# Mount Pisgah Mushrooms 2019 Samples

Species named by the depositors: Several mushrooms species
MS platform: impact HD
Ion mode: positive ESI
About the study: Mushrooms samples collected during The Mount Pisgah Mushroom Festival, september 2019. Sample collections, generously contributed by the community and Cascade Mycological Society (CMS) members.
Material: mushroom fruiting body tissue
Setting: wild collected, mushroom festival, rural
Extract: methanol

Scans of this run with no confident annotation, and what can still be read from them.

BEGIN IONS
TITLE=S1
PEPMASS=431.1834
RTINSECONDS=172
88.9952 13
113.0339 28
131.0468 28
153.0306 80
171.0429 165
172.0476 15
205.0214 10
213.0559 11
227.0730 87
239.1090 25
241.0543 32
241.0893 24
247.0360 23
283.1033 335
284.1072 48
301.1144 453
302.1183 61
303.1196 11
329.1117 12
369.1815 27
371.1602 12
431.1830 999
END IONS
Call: Small ions: 113.0339 C4H5N2O2+. Tentative formulas, best first: C17H32N2NaO7S+, score 0.08. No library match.

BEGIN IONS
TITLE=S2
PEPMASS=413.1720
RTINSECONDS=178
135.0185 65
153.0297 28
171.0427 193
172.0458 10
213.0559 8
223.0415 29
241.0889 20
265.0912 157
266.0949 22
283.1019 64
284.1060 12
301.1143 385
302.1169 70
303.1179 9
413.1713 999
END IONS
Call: Best ion formula, uncertain: C22H25N2O6+. A better scan would help confirm this.

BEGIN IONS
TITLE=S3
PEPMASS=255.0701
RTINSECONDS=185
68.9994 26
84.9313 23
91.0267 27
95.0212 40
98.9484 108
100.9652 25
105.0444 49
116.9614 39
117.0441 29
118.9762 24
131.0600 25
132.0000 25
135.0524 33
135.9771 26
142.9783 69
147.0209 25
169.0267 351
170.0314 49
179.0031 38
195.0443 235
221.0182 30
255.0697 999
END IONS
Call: Small ions: 117.0441 C7H5N2+. No confident formula. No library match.

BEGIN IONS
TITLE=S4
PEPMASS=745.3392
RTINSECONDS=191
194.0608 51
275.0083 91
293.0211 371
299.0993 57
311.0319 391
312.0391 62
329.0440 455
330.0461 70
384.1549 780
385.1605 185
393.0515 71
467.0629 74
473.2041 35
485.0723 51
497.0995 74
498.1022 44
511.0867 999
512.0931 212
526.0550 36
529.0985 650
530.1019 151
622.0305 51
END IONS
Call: No confident formula. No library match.

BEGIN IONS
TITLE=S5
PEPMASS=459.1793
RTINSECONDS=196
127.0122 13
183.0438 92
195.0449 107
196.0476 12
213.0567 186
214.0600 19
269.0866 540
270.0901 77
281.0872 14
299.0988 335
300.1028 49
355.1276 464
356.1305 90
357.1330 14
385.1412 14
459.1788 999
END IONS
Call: No confident formula. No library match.

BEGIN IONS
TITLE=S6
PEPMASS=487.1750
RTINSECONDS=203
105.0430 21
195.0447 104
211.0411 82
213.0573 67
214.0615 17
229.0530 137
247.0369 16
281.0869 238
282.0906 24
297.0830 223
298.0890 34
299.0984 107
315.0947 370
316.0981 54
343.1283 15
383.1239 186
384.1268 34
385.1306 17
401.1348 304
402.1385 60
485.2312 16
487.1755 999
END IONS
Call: Tentative formulas, best first: C21H31N2O9S+, score 0.10. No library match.

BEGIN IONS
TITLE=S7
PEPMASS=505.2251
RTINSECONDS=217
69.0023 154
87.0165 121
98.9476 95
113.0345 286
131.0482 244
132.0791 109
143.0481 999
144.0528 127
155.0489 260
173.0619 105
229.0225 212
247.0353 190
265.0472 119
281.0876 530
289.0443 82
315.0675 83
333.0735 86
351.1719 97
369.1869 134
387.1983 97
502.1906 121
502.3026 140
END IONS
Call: Small ions: 113.0345 C4H5N2O2+. No confident formula. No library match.

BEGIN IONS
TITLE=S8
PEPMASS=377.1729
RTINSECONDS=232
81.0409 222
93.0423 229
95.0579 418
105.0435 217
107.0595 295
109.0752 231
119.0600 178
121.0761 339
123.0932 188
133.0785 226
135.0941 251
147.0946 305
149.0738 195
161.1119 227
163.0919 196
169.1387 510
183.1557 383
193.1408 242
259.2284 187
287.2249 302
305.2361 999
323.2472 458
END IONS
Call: Small ions: 121.0761 C7H9N2+, 119.0600 C7H7N2+, 109.0752 C6H9N2+, 107.0595 C6H7N2+. No confident formula. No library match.

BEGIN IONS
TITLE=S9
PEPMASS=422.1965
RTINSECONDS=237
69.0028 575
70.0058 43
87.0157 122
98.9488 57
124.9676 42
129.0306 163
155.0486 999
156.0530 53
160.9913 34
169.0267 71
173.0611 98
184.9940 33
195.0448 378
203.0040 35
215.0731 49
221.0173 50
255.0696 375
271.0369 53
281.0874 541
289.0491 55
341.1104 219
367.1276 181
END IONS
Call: Peaks explained: 195.0448 C13H7O2+, 155.0486 C11H7O+. Best ion formula, uncertain: C25H28NO5+. Some main peaks are unassigned, so the spectrum may be mixed.

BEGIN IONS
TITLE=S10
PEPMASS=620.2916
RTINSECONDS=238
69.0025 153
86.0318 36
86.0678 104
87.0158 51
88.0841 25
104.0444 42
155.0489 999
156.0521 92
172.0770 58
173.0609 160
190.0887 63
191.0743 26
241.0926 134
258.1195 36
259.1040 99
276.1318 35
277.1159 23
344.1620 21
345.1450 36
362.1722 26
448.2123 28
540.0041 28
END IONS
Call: Main product ions: 259.1040 C9H15N4O5+, 241.0926 C9H13N4O4+. Best ion formula, uncertain: C33H42N5O5S+.

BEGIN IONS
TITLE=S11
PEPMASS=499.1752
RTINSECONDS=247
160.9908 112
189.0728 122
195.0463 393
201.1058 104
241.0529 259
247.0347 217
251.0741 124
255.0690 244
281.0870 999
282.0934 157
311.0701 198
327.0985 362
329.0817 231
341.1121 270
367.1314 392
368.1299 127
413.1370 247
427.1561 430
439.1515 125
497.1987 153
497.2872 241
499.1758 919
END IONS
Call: Precursor loses C2H4O2 to 439.1515, C5H8O4 to 367.1314. No confident formula. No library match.

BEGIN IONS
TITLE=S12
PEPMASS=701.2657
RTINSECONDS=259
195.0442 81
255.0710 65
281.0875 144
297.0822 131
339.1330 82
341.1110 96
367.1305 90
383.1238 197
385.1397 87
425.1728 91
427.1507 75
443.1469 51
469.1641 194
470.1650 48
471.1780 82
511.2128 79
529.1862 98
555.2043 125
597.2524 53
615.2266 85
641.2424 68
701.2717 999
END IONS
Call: Precursor loses C2H4O2 to 641.2424, C6H10O4 to 555.2043. Tentative formulas, best first: C26H46N4O16P+, score 0.24. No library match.

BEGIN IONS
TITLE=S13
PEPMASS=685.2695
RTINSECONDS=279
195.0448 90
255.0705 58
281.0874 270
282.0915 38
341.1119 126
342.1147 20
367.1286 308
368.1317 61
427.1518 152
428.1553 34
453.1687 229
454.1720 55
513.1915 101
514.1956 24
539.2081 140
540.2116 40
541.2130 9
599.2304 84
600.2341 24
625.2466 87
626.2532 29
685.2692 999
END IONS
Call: Precursor loses C2H4O2 to 625.2466, C6H10O4 to 539.2081. Tentative formulas, best first: C26H46N4O15P+, score 0.11. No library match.

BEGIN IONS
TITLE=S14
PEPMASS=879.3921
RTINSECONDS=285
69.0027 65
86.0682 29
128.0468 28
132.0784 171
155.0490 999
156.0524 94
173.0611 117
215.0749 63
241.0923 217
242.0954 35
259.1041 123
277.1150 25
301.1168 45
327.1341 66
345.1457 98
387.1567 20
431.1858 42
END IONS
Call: Tentatively CC(O)CC(=O)OC(C)CC(=O)OC(C)CC(=O)OC(C)CC(=O)OC(C)CC(=O)OC(C)CC(=O)OC(C)CC(=O)OC(C)CC(=O)OC(C)CC(=O)OC(C)CC(=O)O (C40H62O21, [M+H]+). This ion alone may not settle the call.

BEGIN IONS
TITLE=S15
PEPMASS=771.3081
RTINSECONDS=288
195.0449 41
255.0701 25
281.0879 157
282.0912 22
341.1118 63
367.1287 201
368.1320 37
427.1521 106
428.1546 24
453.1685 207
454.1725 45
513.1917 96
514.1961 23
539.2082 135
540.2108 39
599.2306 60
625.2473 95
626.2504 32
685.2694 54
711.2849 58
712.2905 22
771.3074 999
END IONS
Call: Precursor loses C2H4O2 to 711.2849, C6H10O4 to 625.2473. No confident formula. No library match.

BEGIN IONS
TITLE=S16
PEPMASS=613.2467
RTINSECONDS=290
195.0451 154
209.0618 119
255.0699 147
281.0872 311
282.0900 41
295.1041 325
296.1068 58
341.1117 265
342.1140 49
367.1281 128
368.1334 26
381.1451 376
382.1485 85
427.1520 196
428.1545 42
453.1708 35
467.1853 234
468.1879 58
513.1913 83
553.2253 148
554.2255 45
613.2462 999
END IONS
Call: Precursor loses C2H4O2 to 553.2253, C6H10O4 to 467.1853. No confident formula. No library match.

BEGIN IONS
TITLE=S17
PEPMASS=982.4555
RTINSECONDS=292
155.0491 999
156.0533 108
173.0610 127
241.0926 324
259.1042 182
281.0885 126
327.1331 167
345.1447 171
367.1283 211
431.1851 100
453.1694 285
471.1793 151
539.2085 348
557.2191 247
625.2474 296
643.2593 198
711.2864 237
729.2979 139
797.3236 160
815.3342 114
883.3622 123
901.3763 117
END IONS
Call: Best ion formula, uncertain: C44H72NO23+. This ion alone may not settle the call.

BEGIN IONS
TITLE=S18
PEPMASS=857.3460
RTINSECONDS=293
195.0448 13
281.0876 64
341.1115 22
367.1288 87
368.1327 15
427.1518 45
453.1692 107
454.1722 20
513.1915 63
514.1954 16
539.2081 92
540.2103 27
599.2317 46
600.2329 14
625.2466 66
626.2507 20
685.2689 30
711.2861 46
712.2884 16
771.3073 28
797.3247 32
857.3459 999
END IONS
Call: Precursor loses C2H4O2 to 797.3247, C6H10O4 to 711.2861. No confident formula. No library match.

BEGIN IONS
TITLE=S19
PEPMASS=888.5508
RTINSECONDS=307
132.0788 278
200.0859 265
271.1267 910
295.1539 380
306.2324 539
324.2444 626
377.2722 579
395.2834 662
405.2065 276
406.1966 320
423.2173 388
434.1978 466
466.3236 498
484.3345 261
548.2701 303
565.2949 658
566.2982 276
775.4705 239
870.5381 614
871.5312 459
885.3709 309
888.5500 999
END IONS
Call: Precursor loses H2O to 870.5381. No confident formula. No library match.

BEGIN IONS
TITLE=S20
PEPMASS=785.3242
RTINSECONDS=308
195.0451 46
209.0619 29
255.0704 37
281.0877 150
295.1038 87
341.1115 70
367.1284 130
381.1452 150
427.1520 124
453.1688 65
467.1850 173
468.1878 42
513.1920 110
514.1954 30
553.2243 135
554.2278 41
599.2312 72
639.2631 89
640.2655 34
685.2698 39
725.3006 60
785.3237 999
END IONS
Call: Precursor loses C2H4O2 to 725.3006, C6H10O4 to 639.2631. No confident formula. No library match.

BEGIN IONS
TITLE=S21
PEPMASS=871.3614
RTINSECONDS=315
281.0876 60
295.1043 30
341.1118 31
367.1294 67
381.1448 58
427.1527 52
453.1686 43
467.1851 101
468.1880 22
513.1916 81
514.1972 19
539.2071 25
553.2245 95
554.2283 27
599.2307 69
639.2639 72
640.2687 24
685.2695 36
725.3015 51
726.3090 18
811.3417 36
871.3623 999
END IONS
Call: Precursor loses C2H4O2 to 811.3417, C6H10O4 to 725.3015. No confident formula. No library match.

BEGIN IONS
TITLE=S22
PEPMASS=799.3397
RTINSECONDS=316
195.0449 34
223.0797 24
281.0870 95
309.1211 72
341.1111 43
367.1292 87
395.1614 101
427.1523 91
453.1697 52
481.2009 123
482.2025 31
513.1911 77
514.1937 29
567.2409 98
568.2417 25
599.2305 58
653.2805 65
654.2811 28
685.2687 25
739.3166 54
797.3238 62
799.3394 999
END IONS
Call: Precursor loses C2H4O2 to 739.3166, C6H10O4 to 653.2805. No confident formula. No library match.
